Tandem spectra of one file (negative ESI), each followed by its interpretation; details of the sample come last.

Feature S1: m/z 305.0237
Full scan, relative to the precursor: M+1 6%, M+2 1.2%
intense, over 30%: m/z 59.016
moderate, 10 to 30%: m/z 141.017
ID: Probably not a sample metabolite as such: salt cluster ion, C8H12O8Na3-. This scan alone may not settle the call. (p = 0.94). RT = 5.1 min

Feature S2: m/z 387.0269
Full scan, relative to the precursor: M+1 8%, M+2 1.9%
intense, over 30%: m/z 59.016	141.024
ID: Probably not a sample metabolite as such: salt cluster ion, C10H15O10Na4-. This scan alone may not settle the call. (p = 0.87). RT = 5.1 min

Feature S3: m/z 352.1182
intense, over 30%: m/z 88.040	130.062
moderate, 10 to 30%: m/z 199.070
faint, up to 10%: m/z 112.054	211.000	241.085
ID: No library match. Formula candidates: C12H22N3O7S- (score 0.15, explains 89%). Fragments with one fitting formula: 88.040 C3H6NO2-. RT = 5.6 min

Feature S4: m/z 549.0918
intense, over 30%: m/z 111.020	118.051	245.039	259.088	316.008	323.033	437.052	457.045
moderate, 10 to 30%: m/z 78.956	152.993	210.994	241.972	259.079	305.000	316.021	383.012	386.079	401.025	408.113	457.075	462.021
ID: Ion formula probably C18H22N4O14P-. This scan alone may not settle the call. (p = 0.53). RT = 5.8 min.
Possible structures for C18H23N4O14P [M-H]- (probability): Uridylyl-(3',5')-uridine, O=c1ccn(C2OC(COP(=O)(O)OC3C(CO)OC(n4ccc(=O)[nH]c4=O)C3O)C(O)C2O)c(=O)[nH]1 0.27 | O=c1ccn(C2OC(COP(=O)(O)OC3C(O)C(CO)OC3n3ccc(=O)[nH]c3=O)C(O)C2O)c(=O)[nH]1 0.05 | other 0.68
Peak formulas, by exact mass: 241.972 C4H5NO9P- | 118.051 C4H8NO3- | 111.020 C4H3N2O2-

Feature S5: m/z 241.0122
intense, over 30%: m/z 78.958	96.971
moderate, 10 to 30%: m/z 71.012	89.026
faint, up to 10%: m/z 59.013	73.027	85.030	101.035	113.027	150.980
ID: Ion C6H10O8P-, likely [M-H]- of C6H11O8P; structure open. (p = 0.82) The spectrum may be mixed. RT = 5.9 min.
Peak formulas, by exact mass: 150.980 C3H4O5P- | 96.971 H2O4P- | 85.030 C4H5O2- | 78.958 O3P- | 59.013 C2H3O2-

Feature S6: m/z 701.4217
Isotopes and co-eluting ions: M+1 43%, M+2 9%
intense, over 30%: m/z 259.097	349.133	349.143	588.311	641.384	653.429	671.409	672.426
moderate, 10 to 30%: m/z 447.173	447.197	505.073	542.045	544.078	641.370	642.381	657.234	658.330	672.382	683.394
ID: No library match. Formula candidates: C42H55F2N4O3- (score 0.34, explains 73%). Losses from the precursor: CH2O to 671.409. RT = 5.9 min

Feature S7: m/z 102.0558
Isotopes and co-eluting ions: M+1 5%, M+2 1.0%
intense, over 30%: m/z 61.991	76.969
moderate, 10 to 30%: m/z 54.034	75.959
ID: Ion formula probably C4H8NO2-. Some main peaks are unassigned, so the spectrum may be mixed. RT = 6.0 min

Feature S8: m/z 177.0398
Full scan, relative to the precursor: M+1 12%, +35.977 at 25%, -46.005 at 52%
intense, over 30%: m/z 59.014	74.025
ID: Ion formula probably C6H9O6-. (p = 0.54). RT = 6.0 min.
Peak formulas, by exact mass: 59.014 C2H3O2-

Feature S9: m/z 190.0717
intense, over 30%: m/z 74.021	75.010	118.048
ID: Ion formula probably C7H12NO5-. Some main peaks are unassigned, so the spectrum may be mixed. The spectrum may be mixed. RT = 6.0 min

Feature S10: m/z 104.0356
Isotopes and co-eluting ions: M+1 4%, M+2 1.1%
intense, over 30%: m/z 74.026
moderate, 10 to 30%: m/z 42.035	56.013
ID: [M-H]- of C3H7NO3; best candidate, uncertain: SERINE, NC(CO)C(=O)O. Likely class: Carboxylic acids and derivatives. (p = 0.66). RT = 6.2 min.
Possible structures for C3H7NO3 [M-H]- (probability): SERINE, NC(CO)C(=O)O 0.66 | other 0.34
Peak formulas, by exact mass: 74.026 C2H4NO2- | 56.013 C2H2NO- | 42.035 C2H4N-

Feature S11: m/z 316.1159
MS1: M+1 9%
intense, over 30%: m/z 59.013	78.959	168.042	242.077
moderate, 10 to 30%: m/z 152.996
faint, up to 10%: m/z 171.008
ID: The ion is C10H23NO8P-. Likely class: Glycerophospholipids. (p = 1.00). RT = 6.2 min.
Peak formulas, by exact mass: 168.042 C4H11NO4P- | 152.996 C3H6O5P- | 78.959 O3P- | 59.013 C2H3O2-

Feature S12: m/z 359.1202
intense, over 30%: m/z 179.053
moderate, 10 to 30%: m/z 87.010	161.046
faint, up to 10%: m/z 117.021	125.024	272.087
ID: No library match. Formula candidates: C13H19N4O8- (score 0.15, explains 97%). Fragments with one fitting formula: 87.010 C3H3O3-. RT = 6.4 min

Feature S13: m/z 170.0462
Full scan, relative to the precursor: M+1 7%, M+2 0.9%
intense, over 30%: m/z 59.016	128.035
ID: The ion is C7H8NO4-. (p = 0.98). RT = 6.6 min.
Peak formulas, by exact mass: 128.035 C5H6NO3-

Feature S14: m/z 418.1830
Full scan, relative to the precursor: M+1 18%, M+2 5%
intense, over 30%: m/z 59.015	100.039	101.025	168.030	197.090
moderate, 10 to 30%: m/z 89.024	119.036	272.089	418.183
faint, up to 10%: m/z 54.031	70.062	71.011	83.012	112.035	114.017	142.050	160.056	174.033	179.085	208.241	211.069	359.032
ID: Ion C17H28N3O9-, likely [M-H]- of C17H29N3O9; structure open. (p = 0.79). RT = 6.7 min.
Possible structures for C17H29N3O9 [M-H]- (probability): CC(=O)NC1C(OC(C)C(N)C(=O)N2CCCC2C(=O)O)OC(CO)C(O)C1O (in silico) 0.11 | CC(=O)NC1C(OC(C)C(NC(=O)C2CCCN2)C(=O)O)OC(CO)C(O)C1O (in silico) 0.07 | other 0.82
Peak formulas, by exact mass: 418.183 precursor | 272.089 C10H14N3O6- | 179.085 C14H11- | 168.030 C7H6NO4- | 142.050 C6H8NO3- | 119.036 C4H7O4- | 101.025 C4H5O3- | 89.024 C3H5O3- | 59.015 C2H3O2-

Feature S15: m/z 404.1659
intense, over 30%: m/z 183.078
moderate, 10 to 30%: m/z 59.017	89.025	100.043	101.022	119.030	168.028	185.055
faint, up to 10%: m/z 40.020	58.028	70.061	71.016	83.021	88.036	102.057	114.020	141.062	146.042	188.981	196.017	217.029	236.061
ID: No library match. No formula scored well. Fragments with one fitting formula: 114.020 C4H4NO3-, 102.057 C4H8NO2-, 40.020 C2H2N-. RT = 6.7 min

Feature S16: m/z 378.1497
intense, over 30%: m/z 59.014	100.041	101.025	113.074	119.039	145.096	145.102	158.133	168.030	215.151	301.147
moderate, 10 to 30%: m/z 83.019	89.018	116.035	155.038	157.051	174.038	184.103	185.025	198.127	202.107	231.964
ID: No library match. No formula scored well. Fragments with one fitting formula: 145.102 C11H13-, 116.035 C4H6NO3-, 101.025 C4H5O3-, 100.041 C4H6NO2-, 59.014 C2H3O2-. RT = 6.7 min

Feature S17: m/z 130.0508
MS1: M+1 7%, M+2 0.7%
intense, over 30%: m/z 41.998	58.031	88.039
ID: Ion formula probably C5H8NO3-. This ion alone may not settle the call. Some main peaks are unassigned, so the spectrum may be mixed. RT = 6.7 min

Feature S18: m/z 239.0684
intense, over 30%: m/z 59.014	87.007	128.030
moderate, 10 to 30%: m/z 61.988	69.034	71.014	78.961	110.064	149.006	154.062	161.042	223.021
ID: Ion formula probably C10H11N2O5-. This ion alone may not settle the call. Some main peaks are unassigned, so the spectrum may be mixed. RT = 6.7 min

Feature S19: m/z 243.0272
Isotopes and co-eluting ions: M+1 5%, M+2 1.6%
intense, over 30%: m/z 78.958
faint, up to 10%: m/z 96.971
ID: Ion C6H12O8P-, likely [M-H]- of C6H13O8P; structure open. (p = 0.93). RT = 7.2 min.
Peak formulas, by exact mass: 96.971 H2O4P- | 78.958 O3P-

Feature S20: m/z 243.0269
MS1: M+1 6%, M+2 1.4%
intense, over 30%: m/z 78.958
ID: Ion C6H12O8P-, likely [M-H]- of C6H13O8P; structure open. (p = 0.84). RT = 7.2 min.
Possible structures (probability): beta-fucose 1-phosphate, CC1OC(OP(=O)(O)O)C(O)C(O)C1O as [M-H]- 0.09 | Sorbitol-6-phosphate, O=P(O)(O)OCC(O)C(O)C(O)C(O)CO as [M-H-H2O]- 0.06 | COC1C(COP(=O)(O)O)OC(O)C1O as [M-H]- 0.04 | COC1OC(COP(=O)(O)O)C(O)C1O as [M-H]- 0.04 | other 0.77
Peak formulas, by exact mass: 78.958 O3P-

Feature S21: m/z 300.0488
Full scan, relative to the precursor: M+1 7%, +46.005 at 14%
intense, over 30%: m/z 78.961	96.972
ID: The ion is C8H15NO9P-. Possibly formed in the source. Some main peaks are unassigned, so the spectrum may be mixed. RT = 7.7 min

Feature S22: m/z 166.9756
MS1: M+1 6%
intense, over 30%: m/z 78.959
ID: Ion C3H4O6P-, likely [M-H]- of C3H5O6P; structure open. (p = 0.87). RT = 7.8 min.
Possible structures for C3H5O6P [M-H]- (probability): Phosphoenolpyruvate, C=C(OP(=O)(O)O)C(=O)O 0.21 | phosphono prop-2-eneperoxoate, C=CC(=O)OOP(=O)(O)O 0.05 | phosphono 2-oxopropanoate, CC(=O)C(=O)OP(=O)(O)O 0.05 | other 0.69
Peak formulas, by exact mass: 78.959 O3P-

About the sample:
Source: Homo sapiens
Acquired on: ABI Sciex 6600 TripleTOF
Genotype: wild type
Strain: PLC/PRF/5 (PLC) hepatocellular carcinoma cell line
Material: Cultured cells
Sample: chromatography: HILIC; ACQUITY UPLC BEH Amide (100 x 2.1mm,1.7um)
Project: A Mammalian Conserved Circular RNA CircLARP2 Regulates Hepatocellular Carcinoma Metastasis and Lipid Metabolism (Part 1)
